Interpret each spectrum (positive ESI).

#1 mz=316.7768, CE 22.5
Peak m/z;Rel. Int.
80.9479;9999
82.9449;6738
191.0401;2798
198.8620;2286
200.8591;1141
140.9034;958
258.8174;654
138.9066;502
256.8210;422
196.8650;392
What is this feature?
Likely inorganic or metal-containing ion. (p = 0.80). Retention time: 0.7 min.

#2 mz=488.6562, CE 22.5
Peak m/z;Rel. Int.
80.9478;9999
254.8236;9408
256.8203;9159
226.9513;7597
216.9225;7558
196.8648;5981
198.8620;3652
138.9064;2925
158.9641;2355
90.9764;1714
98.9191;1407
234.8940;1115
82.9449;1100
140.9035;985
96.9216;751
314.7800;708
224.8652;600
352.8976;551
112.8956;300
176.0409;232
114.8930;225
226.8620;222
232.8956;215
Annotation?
Likely inorganic or metal-containing ion. (p = 0.80). Retention time: 0.7 min.

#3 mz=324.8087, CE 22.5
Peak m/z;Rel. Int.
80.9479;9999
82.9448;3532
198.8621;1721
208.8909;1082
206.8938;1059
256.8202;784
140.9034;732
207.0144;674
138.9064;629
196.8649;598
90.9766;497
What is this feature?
Likely inorganic or metal-containing ion. (p = 0.80). Retention time: 0.7 min.

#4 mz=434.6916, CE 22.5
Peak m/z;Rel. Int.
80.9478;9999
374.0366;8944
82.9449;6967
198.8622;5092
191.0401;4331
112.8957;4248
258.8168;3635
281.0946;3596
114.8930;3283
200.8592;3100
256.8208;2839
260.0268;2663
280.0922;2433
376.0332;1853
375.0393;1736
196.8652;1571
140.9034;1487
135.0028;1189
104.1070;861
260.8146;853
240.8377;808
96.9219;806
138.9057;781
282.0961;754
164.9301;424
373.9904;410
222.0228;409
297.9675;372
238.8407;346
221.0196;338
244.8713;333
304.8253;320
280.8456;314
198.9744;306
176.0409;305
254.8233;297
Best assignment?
Likely inorganic or metal-containing ion. This scan alone may not settle the call. (p = 0.76). Retention time: 0.7 min.

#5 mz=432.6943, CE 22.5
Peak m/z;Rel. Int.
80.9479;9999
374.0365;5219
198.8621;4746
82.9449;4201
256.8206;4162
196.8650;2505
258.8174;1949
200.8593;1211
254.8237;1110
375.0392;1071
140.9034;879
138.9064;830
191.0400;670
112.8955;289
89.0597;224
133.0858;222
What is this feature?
Likely inorganic or metal-containing ion. (p = 0.80). Retention time: 0.7 min.

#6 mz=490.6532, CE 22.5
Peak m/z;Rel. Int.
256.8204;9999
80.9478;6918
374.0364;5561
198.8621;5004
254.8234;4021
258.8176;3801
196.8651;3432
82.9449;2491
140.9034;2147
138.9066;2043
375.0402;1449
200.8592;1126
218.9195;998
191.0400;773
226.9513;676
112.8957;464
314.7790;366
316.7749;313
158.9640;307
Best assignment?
Likely inorganic or metal-containing ion. (p = 0.80). Retention time: 0.7 min.

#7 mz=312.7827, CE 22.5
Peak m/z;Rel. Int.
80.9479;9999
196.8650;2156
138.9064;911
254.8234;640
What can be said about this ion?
Likely inorganic or metal-containing ion. (p = 0.80). Retention time: 0.7 min.

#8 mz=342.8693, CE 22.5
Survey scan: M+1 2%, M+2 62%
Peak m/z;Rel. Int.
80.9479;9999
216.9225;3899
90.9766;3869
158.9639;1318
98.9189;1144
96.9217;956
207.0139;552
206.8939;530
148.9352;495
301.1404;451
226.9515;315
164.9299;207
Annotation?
Likely inorganic or metal-containing ion. (p = 0.80). Retention time: 0.7 min.

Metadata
Sample origin: Homo sapiens
Acquired on: Thermo Q Exactive Orbitrap
Study design: Monophasic lipid extraction was characterised in HepG2 cancer cells. Cells were treated with a desaturase inhibitor for 24 h and compared with untreated controls to see changes in lipid families.
Run details: strain: HepG2; material: HepG2 cells; method: Reversed phase; Acquity CSH C18 (100 x 2.1mm, 1.7um); time: 24 h; treatment: desaturase inhibitor
Study: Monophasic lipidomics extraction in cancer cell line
